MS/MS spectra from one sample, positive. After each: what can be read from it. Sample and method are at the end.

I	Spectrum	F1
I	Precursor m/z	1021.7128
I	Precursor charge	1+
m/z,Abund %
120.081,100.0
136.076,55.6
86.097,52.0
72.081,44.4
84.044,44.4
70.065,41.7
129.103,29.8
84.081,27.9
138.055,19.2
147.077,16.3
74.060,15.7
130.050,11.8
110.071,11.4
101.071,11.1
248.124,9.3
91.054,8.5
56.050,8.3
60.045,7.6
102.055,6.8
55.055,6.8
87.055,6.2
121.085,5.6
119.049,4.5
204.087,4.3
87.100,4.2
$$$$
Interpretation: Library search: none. No formula scored well. By mass alone: 147.077 C5H11N2O3+, 138.055 C7H8NO2+, 136.076 C8H10NO+, 130.050 C5H8NO3+, 129.103 C6H13N2O+, 120.081 C8H10N+, 110.071 C5H8N3+, 102.055 C4H8NO2+, 101.071 C4H9N2O+, 91.054 C7H7+, 87.055 C3H7N2O+, 86.097 C5H12N+, 84.081 C5H10N+, 84.044 C4H6NO+, 74.060 C3H8NO+, 72.081 C4H10N+, 70.065 C4H8N+, 60.045 C2H6NO+, 56.050 C3H6N+, 55.055 C4H7+. Possible markers: 136.076 (tyrosine immonium), 120.081 (phenylalanine immonium), 86.097 (leucine or isoleucine immonium). It comes off at 4.7 min.

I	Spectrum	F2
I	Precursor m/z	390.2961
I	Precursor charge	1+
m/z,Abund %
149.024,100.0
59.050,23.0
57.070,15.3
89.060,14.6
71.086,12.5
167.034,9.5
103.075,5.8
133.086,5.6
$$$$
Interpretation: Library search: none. No formula scored well. By mass alone: 133.086 C6H13O3+, 103.075 C5H11O2+, 89.060 C4H9O2+, 71.086 C5H11+, 59.050 C3H7O+, 57.070 C4H9+. It comes off at 4.9 min.

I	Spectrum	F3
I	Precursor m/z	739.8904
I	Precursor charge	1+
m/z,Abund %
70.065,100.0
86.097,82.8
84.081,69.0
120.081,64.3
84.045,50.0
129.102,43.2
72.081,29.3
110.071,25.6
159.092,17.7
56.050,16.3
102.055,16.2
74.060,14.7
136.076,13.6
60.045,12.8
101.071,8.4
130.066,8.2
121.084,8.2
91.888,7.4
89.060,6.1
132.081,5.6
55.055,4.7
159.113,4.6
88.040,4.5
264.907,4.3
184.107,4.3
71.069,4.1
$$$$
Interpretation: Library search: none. No formula scored well. By mass alone: 159.092 C10H11N2+, 136.076 C8H10NO+, 132.081 C9H10N+, 129.102 C6H13N2O+, 120.081 C8H10N+, 110.071 C5H8N3+, 102.055 C4H8NO2+, 101.071 C4H9N2O+, 89.060 C4H9O2+, 86.097 C5H12N+, 84.081 C5H10N+, 84.045 C4H6NO+, 74.060 C3H8NO+, 72.081 C4H10N+, 70.065 C4H8N+, 60.045 C2H6NO+, 56.050 C3H6N+. Possible markers: 159.092 (tryptophan immonium), 120.081 (phenylalanine immonium), 110.071 (histidine immonium). It comes off at 5.0 min.

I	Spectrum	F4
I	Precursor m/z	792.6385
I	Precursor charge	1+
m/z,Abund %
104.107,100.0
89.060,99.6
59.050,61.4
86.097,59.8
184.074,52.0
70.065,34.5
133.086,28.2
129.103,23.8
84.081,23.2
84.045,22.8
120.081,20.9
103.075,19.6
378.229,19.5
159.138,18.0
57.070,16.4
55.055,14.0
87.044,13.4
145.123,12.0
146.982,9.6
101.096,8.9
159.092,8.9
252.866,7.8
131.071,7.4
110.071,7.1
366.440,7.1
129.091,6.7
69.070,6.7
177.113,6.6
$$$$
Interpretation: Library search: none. No formula scored well. By mass alone: 159.138 C9H19O2+, 159.092 C10H11N2+, 145.123 C8H17O2+, 133.086 C6H13O3+, 131.071 C6H11O3+, 129.103 C6H13N2O+, 129.091 C7H13O2+, 120.081 C8H10N+, 110.071 C5H8N3+, 104.107 C5H14NO+, 103.075 C5H11O2+, 101.096 C6H13O+, 89.060 C4H9O2+, 87.044 C4H7O2+, 86.097 C5H12N+, 84.081 C5H10N+, 84.045 C4H6NO+, 70.065 C4H8N+, 69.070 C5H9+, 59.050 C3H7O+, 57.070 C4H9+, 55.055 C4H7+. Possible markers: 133.086 (polyethylene glycol unit), 120.081 (phenylalanine immonium), 104.107 (choline). It comes off at 5.2 min.

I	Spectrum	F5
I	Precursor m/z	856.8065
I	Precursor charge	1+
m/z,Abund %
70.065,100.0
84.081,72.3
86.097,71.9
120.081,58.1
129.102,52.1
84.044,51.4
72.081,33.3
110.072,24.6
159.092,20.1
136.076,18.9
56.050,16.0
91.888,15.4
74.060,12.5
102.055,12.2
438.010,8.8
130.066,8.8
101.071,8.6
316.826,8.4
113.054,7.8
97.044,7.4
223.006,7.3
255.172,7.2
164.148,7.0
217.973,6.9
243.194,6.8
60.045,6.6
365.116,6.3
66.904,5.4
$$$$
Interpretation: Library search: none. No formula scored well. By mass alone: 159.092 C10H11N2+, 136.076 C8H10NO+, 130.066 C9H8N+, 129.102 C6H13N2O+, 120.081 C8H10N+, 110.072 C5H8N3+, 102.055 C4H8NO2+, 101.071 C4H9N2O+, 86.097 C5H12N+, 84.081 C5H10N+, 84.044 C4H6NO+, 74.060 C3H8NO+, 72.081 C4H10N+, 70.065 C4H8N+, 60.045 C2H6NO+, 56.050 C3H6N+. Possible markers: 159.092 (tryptophan immonium), 136.076 (tyrosine immonium), 120.081 (phenylalanine immonium). It comes off at 5.3 min.

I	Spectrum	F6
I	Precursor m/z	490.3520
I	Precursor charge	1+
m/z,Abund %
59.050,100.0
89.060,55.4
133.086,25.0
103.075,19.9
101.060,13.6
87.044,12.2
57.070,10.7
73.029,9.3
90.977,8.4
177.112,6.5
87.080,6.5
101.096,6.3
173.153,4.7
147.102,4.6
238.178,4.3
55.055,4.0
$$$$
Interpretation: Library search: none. No formula scored well. By mass alone: 133.086 C6H13O3+, 103.075 C5H11O2+, 101.096 C6H13O+, 101.060 C5H9O2+, 89.060 C4H9O2+, 87.080 C5H11O+, 87.044 C4H7O2+, 73.029 C3H5O2+, 59.050 C3H7O+, 57.070 C4H9+. Possible markers: 133.086 (polyethylene glycol unit), 89.060 (polyethylene glycol unit). It comes off at 5.4 min.

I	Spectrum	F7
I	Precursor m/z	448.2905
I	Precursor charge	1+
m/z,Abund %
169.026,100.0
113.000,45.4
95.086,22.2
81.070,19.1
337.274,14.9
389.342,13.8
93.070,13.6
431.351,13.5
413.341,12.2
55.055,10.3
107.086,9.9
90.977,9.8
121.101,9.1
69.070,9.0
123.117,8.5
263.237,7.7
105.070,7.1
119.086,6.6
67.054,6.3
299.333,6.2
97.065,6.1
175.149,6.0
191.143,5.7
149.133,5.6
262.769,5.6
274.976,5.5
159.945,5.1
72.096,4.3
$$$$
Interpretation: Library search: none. No formula scored well. By mass alone: 149.133 C11H17+, 123.117 C9H15+, 121.101 C9H13+, 119.086 C9H11+, 107.086 C8H11+, 105.070 C8H9+, 97.065 C6H9O+, 95.086 C7H11+, 93.070 C7H9+, 81.070 C6H9+, 69.070 C5H9+, 67.054 C5H7+, 55.055 C4H7+. It comes off at 6.1 min.

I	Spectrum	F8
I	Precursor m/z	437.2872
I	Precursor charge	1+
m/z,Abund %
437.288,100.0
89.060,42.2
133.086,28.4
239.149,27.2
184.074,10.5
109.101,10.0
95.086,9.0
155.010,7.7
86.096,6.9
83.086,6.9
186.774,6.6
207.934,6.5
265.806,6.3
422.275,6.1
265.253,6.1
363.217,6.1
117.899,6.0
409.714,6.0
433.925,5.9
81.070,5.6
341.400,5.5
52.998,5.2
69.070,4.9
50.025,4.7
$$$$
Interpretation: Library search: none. No formula scored well. By mass alone: 133.086 C6H13O3+, 109.101 C8H13+, 95.086 C7H11+, 89.060 C4H9O2+, 86.096 C5H12N+, 83.086 C6H11+, 81.070 C6H9+, 69.070 C5H9+. Possible markers: 133.086 (polyethylene glycol unit), 89.060 (polyethylene glycol unit). It comes off at 6.4 min.

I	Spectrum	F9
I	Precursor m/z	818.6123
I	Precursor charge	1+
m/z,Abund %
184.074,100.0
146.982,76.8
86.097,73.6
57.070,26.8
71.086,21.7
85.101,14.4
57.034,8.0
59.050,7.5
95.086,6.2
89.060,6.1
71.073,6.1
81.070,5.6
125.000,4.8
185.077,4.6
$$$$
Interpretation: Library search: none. No formula scored well. By mass alone: 95.086 C7H11+, 89.060 C4H9O2+, 86.097 C5H12N+, 85.101 C6H13+, 81.070 C6H9+, 71.086 C5H11+, 59.050 C3H7O+, 57.070 C4H9+, 57.034 C3H5O+. It comes off at 6.8 min.

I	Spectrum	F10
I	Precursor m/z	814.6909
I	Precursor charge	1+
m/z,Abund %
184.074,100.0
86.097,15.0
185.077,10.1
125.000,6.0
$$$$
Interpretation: Lipid SM 42:2;O2 (C47H93N2O6P, [M+H]+); chains and positions are not fixed. The selected precursor is its M+1 isotope peak. It comes off at 7.3 min.

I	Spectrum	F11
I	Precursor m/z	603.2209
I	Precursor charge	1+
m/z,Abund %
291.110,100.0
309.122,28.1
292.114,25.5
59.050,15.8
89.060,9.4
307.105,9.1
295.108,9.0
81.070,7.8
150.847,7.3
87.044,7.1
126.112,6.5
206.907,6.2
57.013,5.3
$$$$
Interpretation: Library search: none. No formula scored well. By mass alone: 89.060 C4H9O2+, 87.044 C4H7O2+, 81.070 C6H9+, 59.050 C3H7O+. It comes off at 7.3 min.

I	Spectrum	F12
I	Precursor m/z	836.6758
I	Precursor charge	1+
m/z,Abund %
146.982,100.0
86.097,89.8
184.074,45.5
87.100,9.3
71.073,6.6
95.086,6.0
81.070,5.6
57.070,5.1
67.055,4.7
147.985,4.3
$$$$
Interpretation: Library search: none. No formula scored well. By mass alone: 95.086 C7H11+, 86.097 C5H12N+, 81.070 C6H9+, 57.070 C4H9+. It comes off at 7.3 min.

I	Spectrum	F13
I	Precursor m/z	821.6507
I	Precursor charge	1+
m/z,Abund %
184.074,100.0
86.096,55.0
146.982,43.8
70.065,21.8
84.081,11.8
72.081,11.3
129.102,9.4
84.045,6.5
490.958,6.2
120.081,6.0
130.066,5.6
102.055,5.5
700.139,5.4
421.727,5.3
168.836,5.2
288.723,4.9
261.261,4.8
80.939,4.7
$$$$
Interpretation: Ion formula probably C46H91N2NaO6P+. The call may need more than this one scan. It comes off at 8.4 min.
Peaks:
- m/z 70.065 C4H8N+
- m/z 72.081 C4H10N+
- m/z 84.045 C4H6NO+
- m/z 84.081 C5H10N+
- m/z 86.096 C5H12N+
- m/z 102.055 C4H8NO2+
- m/z 120.081 C8H10N+
- m/z 129.102 C6H13N2O+
- m/z 130.066 C9H8N+
- m/z 146.982 C2H5NaO4P+

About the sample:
Organism or sample type: Homo sapiens
Mass spectrometer: Q Exactive
Study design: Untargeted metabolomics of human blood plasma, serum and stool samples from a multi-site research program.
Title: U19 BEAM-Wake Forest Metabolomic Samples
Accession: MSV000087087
